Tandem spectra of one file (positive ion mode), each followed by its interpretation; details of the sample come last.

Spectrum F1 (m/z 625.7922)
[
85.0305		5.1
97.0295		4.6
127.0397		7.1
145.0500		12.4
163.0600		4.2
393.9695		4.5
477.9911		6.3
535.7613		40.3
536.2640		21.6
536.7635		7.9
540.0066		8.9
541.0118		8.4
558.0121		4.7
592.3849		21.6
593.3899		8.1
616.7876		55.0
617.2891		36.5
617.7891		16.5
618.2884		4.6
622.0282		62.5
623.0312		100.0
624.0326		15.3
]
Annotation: Fragments with one fitting formula: 145.0500 C6H9O4+, 127.0397 C6H7O3+. RT = 3.8 min

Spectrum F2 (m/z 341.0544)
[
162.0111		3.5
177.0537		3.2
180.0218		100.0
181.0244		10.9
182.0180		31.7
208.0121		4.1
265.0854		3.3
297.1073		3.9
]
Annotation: Ranked ion formulas (unconfirmed): C13H14N2O7P+ 0.29. RT = 3.3 min

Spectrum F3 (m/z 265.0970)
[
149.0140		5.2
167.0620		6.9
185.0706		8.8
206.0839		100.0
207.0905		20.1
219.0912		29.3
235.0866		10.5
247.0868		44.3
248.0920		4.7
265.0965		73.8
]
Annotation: [M+H]+ of C16H12N2O2, probably Perlolyrine, OCc1ccc(-c2nccc3c2[nH]c2ccccc23)o1. Confidence 0.74. RT = 4.0 min.
Structure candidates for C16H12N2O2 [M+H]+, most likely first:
  Perlolyrine, OCc1ccc(-c2nccc3c2[nH]c2ccccc23)o1 74%
  none of these 26%
Peaks:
  185.0706 = C11H9N2O+ (loss of C5H4O)
  206.0839 = C14H10N2+•
  235.0866 = C15H11N2O+ (loss of CH2O)
  247.0868 = C16H11N2O+ (loss of H2O)
  265.0965 = precursor

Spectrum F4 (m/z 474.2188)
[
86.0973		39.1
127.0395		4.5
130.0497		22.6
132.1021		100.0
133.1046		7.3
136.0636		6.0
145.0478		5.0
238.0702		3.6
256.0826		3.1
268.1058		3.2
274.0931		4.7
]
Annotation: Fragments with one fitting formula: 132.1021 C6H14NO2+, 130.0497 C5H8NO3+. RT = 0.4 min

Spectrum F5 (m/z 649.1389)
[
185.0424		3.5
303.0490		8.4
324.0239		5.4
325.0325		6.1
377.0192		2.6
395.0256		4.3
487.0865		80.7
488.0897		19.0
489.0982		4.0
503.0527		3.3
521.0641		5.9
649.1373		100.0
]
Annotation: [M+Na]+ of C27H30O17; a weak lead is q-Gal-glu, O=c1c(OC2OC(CO)C(O)C(O)C2O)c(-c2ccc(O)c(O)c2)oc2cc(OC3OC(CO)C(O)C(O)C3O)cc(O)c12 or something close to it. Class: Flavonoids. Confidence 0.52. RT = 3.5 min.
Structure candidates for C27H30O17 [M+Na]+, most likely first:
  q-Gal-glu, O=c1c(OC2OC(CO)C(O)C(O)C2O)c(-c2ccc(O)c(O)c2)oc2cc(OC3OC(CO)C(O)C(O)C3O)cc(O)c12 10%
  none of these 90%
Peaks:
  185.0424 = C6H10NaO5+
  303.0490 = C13H12NaO7+
  325.0325 = C15H10NaO7+
  395.0256 = C16H11O12+
  487.0865 = C21H20NaO12+
  649.1373 = precursor

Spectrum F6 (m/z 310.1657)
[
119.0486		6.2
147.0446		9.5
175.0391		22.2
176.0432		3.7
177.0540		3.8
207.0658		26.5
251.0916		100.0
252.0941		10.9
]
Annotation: Ion formula C16H24NO5+; adduct and structure open. Class: Cinnamic acids and derivatives. A better scan would help confirm this. Confidence 0.97. RT = 3.1 min.
Peaks:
  119.0486 = C8H7O+
  147.0446 = C9H7O2+
  207.0658 = C11H11O4+
  251.0916 = C13H15O5+ (loss of C3H9N)

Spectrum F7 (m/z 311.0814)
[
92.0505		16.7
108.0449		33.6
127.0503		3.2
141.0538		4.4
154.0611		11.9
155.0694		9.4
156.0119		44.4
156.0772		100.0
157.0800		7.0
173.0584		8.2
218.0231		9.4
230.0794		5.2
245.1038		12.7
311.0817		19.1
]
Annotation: [M+H]+ of C12H14N4O4S, probably Sulfadimethoxine, COc1cc(NS(=O)(=O)c2ccc(N)cc2)nc(OC)n1. Class: Benzene and substituted derivatives. Confidence 0.79. RT = 4.3 min.
Structure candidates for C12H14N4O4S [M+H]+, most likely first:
  Sulfadimethoxine, COc1cc(NS(=O)(=O)c2ccc(N)cc2)nc(OC)n1 79%
  sulphamoprine, COc1cc(OC)nc(NS(=O)(=O)c2ccc(N)cc2)n1 9%
  Sulfadoxine, COc1ncnc(NS(=O)(=O)c2ccc(N)cc2)c1OC 5%
  none of these 7%
Peaks:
  92.0505 = C6H6N+
  108.0449 = C6H6NO+
  154.0611 = C6H8N3O2+
  156.0119 = C6H6NO2S+
  156.0772 = C6H10N3O2+
  218.0231 = C6H8N3O4S+ (loss of C6H7N)
  245.1038 = C12H13N4O2+ (loss of H2O2S)
  311.0817 = precursor

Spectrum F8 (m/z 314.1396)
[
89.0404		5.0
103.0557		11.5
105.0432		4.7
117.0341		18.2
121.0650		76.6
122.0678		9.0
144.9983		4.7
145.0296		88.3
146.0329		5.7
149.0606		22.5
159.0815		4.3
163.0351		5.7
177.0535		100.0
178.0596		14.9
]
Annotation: Ion formula C18H20NO4+; adduct and structure open. A better scan would help confirm this. Confidence 0.97. RT = 4.3 min.
Peaks:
  117.0341 = C8H5O+
  121.0650 = C8H9O+
  145.0296 = C9H5O2+
  149.0606 = C9H9O2+
  159.0815 = C11H11O+

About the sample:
Source given for the study: food metagenome
Instrument: maXis
Extract: ethanol-water
Material: food
Method: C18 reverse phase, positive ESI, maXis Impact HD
Dataset: GFOP - Food - Plate1-26;28
